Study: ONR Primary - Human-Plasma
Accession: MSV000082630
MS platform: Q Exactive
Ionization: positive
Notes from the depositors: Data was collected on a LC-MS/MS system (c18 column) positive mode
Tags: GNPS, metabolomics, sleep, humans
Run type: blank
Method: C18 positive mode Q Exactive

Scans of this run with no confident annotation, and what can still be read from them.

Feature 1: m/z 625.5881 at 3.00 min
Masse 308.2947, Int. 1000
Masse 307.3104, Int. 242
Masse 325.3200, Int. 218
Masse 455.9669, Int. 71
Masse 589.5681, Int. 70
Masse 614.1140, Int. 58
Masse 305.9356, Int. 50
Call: Tentatively CCCCCCC(O)CCCCCCCCCCC(=O)NCCNC(=O)CCCCCCCCCCC(O)CCCCCC or a related isomer (C38H76N2O4, [M+H]+). Likely class: Fatty Acyls. Estimated probability 0.54.
Structure candidates for C38H76N2O4 [M+H]+, most likely first: 54% CCCCCCC(O)CCCCCCCCCCC(=O)NCCNC(=O)CCCCCCCCCCC(O)CCCCCC; 46% other
Peaks: 307.3104 = C20H39N2+; 308.2947 = C20H38NO+; 325.3200 = C20H41N2O+; 589.5681 = C38H73N2O2+ (2 H2O lost)

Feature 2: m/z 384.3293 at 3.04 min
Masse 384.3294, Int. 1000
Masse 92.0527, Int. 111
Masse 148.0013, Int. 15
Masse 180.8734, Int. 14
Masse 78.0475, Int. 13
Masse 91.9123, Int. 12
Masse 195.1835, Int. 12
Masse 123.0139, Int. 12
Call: Tentative formulas, best first: C23H46NOS+ 0.08. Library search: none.

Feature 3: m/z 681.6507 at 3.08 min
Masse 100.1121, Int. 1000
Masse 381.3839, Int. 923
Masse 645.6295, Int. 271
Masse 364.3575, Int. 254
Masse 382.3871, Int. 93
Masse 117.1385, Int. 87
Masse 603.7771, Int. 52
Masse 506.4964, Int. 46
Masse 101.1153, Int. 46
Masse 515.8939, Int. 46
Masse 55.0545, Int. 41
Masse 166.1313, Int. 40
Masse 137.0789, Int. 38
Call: Tentatively CCCCCCC(O)CCCCCCCCCCC(=O)NCCCCCCNC(=O)CCCCCCCCCCC(O)CCCCCC or a related isomer (C42H84N2O4, [M+H]+). Estimated probability 0.57.
Structure candidates for C42H84N2O4 [M+H]+, most likely first: 57% CCCCCCC(O)CCCCCCCCCCC(=O)NCCCCCCNC(=O)CCCCCCCCCCC(O)CCCCCC; 43% other
Peaks: 55.0545 = C4H7+; 100.1121 = C6H14N+; 117.1385 = C6H17N2+; 364.3575 = C24H46NO+; 381.3839 = C24H49N2O+; 645.6295 = C42H81N2O2+ (2 H2O lost)

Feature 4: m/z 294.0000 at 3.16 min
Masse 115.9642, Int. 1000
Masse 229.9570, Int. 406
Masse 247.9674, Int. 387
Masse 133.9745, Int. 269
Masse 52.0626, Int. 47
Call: Reads as inorganic or metal-containing ion. Estimated probability 0.80.

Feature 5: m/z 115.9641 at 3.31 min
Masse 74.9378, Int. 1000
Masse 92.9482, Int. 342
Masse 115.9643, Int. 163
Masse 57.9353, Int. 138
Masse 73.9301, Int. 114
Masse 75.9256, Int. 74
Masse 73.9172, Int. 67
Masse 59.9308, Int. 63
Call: Reads as inorganic or metal-containing ion. Estimated probability 0.80.

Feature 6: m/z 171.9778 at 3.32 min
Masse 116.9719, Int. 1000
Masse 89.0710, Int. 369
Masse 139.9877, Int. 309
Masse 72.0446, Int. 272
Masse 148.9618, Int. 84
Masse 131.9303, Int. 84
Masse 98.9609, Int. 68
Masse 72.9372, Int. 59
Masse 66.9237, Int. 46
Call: Formula: undetermined. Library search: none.

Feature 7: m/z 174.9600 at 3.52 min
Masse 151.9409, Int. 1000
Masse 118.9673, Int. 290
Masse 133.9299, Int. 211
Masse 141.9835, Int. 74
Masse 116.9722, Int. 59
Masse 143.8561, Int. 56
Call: Reads as inorganic or metal-containing ion. Estimated probability 0.80.

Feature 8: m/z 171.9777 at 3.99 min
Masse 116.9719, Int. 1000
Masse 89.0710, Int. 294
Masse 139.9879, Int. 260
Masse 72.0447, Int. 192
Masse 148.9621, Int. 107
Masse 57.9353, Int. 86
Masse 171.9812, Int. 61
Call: Formula: undetermined. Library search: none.

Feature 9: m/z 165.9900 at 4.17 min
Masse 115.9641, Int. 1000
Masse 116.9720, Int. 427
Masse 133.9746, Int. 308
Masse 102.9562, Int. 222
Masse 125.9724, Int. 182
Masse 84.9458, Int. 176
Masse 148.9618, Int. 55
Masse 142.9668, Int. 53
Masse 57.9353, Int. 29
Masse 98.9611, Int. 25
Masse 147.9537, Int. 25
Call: Reads as inorganic or metal-containing ion. Estimated probability 0.80.

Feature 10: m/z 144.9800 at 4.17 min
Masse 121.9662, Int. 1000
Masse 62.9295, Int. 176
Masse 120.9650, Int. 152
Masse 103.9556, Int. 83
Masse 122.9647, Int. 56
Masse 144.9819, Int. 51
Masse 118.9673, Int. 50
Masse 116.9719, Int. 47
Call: Reads as inorganic or metal-containing ion. Estimated probability 0.80.

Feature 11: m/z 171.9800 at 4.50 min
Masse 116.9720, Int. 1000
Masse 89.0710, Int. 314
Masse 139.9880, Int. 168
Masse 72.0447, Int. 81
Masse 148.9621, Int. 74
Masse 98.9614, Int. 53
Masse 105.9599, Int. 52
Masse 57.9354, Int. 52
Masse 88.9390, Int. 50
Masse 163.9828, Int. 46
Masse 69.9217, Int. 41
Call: Formula: undetermined. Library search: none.

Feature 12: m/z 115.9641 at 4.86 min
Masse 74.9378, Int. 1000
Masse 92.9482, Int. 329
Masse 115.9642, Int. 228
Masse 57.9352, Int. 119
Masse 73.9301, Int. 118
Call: Reads as inorganic or metal-containing ion. Estimated probability 0.80.

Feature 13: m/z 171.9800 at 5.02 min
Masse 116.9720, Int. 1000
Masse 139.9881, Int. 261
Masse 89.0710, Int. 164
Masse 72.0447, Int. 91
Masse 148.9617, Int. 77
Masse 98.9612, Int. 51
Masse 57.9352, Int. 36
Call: Formula: undetermined. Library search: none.

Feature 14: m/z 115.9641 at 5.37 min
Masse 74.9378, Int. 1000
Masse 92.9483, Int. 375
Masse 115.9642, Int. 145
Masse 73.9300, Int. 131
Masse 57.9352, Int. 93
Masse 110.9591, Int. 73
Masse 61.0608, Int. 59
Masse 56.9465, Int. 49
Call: Reads as inorganic or metal-containing ion. Estimated probability 0.80.

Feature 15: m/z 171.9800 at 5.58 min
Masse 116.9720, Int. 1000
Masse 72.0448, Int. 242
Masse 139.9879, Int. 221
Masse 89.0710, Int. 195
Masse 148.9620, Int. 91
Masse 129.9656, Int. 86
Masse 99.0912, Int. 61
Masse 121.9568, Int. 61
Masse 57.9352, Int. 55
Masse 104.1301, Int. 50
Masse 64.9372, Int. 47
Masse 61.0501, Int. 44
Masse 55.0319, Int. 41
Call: Formula: undetermined. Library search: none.

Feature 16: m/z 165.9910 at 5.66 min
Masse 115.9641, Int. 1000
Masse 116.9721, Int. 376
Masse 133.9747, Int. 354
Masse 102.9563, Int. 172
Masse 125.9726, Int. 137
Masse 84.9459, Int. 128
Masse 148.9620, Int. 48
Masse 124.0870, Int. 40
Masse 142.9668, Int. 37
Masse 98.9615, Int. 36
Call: Reads as inorganic or metal-containing ion. Estimated probability 0.80.

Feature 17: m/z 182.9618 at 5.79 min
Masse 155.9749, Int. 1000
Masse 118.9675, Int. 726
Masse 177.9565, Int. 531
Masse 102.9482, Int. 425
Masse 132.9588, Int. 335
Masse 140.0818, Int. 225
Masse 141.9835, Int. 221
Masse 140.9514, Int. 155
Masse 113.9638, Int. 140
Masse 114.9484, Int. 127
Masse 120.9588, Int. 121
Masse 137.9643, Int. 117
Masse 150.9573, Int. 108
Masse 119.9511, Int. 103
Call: Reads as inorganic or metal-containing ion. Estimated probability 0.80.

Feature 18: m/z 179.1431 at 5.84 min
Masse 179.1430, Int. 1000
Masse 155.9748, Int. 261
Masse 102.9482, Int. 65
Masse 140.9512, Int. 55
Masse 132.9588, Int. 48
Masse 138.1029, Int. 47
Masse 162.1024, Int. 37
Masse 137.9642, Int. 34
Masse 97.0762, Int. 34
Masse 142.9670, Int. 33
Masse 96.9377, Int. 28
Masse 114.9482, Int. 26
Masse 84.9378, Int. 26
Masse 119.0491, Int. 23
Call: Formula: undetermined. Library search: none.

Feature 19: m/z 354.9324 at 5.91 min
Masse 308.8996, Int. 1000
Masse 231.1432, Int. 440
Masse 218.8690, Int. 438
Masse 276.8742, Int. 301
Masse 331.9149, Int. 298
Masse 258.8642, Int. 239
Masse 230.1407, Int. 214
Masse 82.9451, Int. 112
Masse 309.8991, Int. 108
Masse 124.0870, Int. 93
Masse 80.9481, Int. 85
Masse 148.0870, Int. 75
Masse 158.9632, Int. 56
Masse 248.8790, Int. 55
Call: Reads as inorganic or metal-containing ion. Estimated probability 0.80.

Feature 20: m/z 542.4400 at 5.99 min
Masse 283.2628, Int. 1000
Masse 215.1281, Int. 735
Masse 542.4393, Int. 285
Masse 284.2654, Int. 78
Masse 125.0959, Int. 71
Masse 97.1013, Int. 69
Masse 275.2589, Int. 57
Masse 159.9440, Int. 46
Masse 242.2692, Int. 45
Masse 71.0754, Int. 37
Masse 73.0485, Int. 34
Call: Best ion formula, uncertain: C31H60NO6+. Estimated probability 0.67.
Structure candidates for C31H60NO6 [M]+, most likely first: 15% CCCCCCCCCCCCCCCC(=O)OCC[N+](C)(C)CCOC(=O)CCCCCCCC(=O)O (in silico); 85% other
Peaks: 97.1013 = C7H13+; 125.0959 = C8H13O+; 215.1281 = C11H19O4+; 275.2589 = C16H35O3+; 283.2628 = C18H35O2+; 542.4393 = precursor

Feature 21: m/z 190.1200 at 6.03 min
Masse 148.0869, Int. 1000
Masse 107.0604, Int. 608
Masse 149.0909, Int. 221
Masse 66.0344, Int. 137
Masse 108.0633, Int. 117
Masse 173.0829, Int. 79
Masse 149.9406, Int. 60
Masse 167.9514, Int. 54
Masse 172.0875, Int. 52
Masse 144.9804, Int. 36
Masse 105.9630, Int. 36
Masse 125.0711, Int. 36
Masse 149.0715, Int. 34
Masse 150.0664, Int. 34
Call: Formula: undetermined. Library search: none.

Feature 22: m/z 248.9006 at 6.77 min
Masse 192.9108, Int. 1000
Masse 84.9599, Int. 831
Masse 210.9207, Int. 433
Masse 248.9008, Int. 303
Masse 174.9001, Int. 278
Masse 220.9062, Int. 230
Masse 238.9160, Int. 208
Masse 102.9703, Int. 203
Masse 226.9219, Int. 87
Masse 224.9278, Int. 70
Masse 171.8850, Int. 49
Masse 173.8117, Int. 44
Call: Reads as inorganic or metal-containing ion. Estimated probability 0.80.

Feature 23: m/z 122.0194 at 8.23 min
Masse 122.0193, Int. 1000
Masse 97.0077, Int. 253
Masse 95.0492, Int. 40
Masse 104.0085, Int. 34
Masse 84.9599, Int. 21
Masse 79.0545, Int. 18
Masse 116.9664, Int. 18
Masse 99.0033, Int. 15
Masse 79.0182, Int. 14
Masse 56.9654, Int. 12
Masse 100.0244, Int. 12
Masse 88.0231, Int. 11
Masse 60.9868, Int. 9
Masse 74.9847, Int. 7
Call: Losses from the precursor: H2O to 104.0085. Formula: undetermined. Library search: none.

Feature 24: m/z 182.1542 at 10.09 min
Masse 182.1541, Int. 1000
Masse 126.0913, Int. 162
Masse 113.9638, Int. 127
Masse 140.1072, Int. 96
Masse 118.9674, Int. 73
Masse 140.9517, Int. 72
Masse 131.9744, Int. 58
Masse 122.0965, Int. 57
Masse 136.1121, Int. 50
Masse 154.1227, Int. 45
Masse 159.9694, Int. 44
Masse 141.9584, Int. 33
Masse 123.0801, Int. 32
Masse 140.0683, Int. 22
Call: Best ion formula, uncertain: C11H20NO+. The call may need more than this one scan.

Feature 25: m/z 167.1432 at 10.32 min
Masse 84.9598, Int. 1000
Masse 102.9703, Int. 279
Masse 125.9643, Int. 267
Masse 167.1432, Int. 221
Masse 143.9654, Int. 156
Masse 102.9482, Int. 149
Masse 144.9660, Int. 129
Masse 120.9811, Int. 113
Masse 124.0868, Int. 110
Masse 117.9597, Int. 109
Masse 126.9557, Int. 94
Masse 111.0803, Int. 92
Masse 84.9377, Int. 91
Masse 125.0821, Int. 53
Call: Reads as inorganic or metal-containing ion. Estimated probability 0.80.

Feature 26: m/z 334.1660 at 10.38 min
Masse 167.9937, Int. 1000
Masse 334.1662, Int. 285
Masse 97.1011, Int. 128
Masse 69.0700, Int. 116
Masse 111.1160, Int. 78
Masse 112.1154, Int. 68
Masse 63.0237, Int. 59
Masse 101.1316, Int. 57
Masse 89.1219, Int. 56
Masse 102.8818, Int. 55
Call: Ion C19H28NS2+, likely [M+H]+ of C19H27NS2; structure open. Estimated probability 0.83.
Peaks: 63.0237 = C5H3+; 69.0700 = C5H9+; 97.1011 = C7H13+; 101.1316 = C7H17+; 111.1160 = C8H15+; 167.9937 = C7H6NS2+; 334.1662 = precursor

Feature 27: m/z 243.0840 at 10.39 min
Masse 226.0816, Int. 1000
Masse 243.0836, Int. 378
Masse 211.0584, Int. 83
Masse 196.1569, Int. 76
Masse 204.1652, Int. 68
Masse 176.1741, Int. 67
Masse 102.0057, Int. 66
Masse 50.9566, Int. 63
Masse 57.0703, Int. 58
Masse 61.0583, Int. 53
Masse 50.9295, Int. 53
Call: Tentative formulas, best first: C15H15OS+ 0.36. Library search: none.

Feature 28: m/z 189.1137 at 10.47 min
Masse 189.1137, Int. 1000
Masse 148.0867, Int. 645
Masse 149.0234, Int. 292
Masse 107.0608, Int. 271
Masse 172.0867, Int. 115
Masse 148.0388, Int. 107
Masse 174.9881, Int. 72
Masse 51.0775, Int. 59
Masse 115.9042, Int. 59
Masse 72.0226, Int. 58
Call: Best ion formula, uncertain: C10H13N4+. The call may need more than this one scan. Estimated probability 0.84.
Peaks: 107.0608 = C6H7N2+ (C4H6N2 lost); 148.0867 = C8H10N3+ (C2H3N lost); 172.0867 = C10H10N3+ (NH3 lost); 189.1137 = precursor

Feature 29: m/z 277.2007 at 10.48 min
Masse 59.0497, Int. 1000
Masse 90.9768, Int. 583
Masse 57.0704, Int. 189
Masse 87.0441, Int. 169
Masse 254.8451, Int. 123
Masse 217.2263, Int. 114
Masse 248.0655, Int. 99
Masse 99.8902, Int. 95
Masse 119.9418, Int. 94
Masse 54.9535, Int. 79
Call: Formula: undetermined. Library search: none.
